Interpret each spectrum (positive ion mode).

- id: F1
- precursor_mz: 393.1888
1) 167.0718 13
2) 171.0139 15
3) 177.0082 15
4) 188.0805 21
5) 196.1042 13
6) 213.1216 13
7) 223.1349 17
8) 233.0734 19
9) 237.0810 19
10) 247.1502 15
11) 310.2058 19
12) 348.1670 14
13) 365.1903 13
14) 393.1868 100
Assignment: Ion formula C19H30NaO7+; adduct and structure open. Another ion of the same compound would help confirm this. Some main peaks are unassigned, so the spectrum may be mixed. Observed at 3.1 min.

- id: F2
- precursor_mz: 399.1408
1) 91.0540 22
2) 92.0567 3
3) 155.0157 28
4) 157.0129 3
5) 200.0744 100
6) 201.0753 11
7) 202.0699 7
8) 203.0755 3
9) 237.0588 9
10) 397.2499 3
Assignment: Best ion formula, uncertain: C18H27N2O4S2+. Another ion of the same compound would help confirm this. Estimated probability 0.71. Observed at 3.9 min.
Annotated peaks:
- 91.0540 C7H7+
- 155.0157 C7H7O2S+
- 200.0744 C9H14NO2S+ (loss of C9H13NO2S)
- 202.0699 C12H12NS+ (loss of C6H15NO4S)
- 237.0588 C12H13O3S+ (loss of C6H14N2OS)

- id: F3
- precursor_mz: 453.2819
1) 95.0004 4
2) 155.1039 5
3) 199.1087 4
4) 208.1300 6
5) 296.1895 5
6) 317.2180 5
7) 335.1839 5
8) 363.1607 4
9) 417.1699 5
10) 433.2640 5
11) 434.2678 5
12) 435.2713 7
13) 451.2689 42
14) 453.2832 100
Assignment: Losses from the precursor: H2O to 435.2713. Formula: undetermined. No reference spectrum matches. Observed at 3.7 min.

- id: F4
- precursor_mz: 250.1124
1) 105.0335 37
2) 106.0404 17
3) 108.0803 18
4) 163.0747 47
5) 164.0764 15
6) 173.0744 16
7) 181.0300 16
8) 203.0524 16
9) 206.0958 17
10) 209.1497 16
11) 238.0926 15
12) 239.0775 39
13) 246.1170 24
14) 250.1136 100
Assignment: Formula: undetermined. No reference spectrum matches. Observed at 4.2 min.

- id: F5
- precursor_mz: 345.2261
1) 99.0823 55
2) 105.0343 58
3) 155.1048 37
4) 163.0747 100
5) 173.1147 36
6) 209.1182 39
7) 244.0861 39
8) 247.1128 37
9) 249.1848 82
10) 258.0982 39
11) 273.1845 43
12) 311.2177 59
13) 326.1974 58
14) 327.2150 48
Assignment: Losses from the precursor: H2O to 327.2150. Formula: undetermined. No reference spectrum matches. Observed at 4.0 min.

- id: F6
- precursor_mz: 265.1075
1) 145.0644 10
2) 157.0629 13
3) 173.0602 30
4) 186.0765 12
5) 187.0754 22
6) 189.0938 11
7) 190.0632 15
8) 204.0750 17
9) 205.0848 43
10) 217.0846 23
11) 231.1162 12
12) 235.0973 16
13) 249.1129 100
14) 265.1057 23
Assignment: Best ion formula, uncertain: C14H17O5+. Observed at 2.7 min.

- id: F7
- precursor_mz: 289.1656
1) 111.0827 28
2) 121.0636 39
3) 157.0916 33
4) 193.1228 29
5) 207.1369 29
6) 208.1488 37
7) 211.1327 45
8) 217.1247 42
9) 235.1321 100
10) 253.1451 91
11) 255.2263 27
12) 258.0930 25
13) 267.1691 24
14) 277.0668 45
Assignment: Losses from the precursor: 2 H2O to 253.1451, 3 H2O to 235.1321. Formula: undetermined. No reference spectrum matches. Observed at 2.9 min.

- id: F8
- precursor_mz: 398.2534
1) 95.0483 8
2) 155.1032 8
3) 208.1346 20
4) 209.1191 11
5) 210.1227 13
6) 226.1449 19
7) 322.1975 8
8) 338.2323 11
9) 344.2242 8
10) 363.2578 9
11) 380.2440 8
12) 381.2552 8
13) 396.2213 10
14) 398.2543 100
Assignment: Losses from the precursor: H2O to 380.2440, C2H4O2 to 338.2323. Formula: undetermined. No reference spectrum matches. Observed at 4.2 min.

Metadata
Source: Homo sapiens
Mass spectrometer: maXis (Bruker Daltonics maXis series)
Preparation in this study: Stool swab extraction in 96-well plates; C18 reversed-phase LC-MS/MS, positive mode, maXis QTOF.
This injection: material: human stool
Data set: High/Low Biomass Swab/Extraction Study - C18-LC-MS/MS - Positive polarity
Tags: HighBiomass, LowBiomass
